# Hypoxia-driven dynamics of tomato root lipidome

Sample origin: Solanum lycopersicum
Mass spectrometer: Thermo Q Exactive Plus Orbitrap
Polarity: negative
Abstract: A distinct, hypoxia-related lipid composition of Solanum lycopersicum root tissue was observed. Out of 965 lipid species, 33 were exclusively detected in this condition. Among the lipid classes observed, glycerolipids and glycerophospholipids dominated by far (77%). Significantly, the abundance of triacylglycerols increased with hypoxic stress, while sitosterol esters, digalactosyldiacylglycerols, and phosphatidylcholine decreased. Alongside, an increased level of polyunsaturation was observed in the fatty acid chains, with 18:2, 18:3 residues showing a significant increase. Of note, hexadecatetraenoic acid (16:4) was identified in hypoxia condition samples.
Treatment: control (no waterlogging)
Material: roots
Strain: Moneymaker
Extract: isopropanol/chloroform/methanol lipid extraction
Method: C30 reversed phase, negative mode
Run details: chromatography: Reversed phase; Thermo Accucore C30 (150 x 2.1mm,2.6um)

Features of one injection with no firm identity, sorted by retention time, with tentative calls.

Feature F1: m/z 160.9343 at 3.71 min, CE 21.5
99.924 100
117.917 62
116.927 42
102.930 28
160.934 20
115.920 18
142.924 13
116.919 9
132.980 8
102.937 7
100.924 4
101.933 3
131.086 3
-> Likely inorganic or metal-containing ion. The spectrum may be mixed.

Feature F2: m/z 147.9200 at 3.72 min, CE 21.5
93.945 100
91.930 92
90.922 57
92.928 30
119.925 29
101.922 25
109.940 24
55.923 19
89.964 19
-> Likely inorganic or metal-containing ion.

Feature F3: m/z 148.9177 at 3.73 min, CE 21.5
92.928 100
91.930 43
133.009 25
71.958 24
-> Likely inorganic or metal-containing ion.

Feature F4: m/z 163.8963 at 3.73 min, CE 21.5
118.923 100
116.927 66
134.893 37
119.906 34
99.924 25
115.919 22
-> Likely inorganic or metal-containing ion.

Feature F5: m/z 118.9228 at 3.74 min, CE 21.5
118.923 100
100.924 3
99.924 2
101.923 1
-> Likely inorganic or metal-containing ion.

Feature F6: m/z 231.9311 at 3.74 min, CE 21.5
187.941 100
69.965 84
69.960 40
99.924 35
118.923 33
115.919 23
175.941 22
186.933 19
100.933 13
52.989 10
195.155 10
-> Likely inorganic or metal-containing ion.

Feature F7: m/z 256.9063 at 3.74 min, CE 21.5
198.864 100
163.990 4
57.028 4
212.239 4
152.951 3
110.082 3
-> Likely inorganic or metal-containing ion.

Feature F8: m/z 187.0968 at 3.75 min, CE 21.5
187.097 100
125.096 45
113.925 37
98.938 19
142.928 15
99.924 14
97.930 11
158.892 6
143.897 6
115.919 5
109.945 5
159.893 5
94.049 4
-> Likely inorganic or metal-containing ion. A better scan would help confirm this.

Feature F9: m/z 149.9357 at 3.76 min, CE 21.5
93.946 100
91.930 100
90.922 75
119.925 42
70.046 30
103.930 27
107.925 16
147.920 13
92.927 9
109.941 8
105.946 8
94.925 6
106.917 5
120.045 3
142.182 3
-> Likely inorganic or metal-containing ion.

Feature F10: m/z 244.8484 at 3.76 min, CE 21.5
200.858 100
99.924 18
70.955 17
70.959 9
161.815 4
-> Likely inorganic or metal-containing ion.

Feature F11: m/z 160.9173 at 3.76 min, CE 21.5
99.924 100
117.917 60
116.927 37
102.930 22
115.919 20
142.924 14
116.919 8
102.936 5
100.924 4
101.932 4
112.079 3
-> Likely inorganic or metal-containing ion. The spectrum may be mixed.

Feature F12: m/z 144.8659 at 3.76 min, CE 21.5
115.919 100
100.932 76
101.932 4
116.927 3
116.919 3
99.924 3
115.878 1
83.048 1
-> Likely inorganic or metal-containing ion. The spectrum may be mixed.

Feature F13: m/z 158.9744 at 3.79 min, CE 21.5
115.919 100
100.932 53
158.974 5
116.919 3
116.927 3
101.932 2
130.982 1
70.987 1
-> Likely inorganic or metal-containing ion.

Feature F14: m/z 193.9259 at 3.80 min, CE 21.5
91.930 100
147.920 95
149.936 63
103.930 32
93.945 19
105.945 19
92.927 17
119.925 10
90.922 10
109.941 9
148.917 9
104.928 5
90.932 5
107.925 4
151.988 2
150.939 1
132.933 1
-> Likely inorganic or metal-containing ion.

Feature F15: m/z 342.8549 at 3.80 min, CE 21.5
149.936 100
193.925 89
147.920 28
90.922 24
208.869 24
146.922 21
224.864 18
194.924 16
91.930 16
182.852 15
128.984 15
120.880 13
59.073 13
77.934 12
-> Likely inorganic or metal-containing ion.
